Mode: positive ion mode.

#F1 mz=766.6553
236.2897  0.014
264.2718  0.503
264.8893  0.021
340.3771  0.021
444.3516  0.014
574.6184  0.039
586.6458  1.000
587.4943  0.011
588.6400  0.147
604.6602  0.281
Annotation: Composition C46H88NO7+; not identified further. This scan alone may not settle the call. RT = 1414 s

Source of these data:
Species: Homo sapiens
Mass spectrometer: LTQ Velos ETD
Study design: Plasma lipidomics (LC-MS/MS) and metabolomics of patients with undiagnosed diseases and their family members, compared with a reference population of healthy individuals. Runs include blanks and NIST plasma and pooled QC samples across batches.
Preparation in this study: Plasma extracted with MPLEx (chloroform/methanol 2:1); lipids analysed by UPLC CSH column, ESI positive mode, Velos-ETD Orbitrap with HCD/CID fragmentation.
Run details: method: LC-MS/MS lipidomics, positive mode; clinical group: undiagnosed disease network participant (proband or relative); material: blood plasma
Title: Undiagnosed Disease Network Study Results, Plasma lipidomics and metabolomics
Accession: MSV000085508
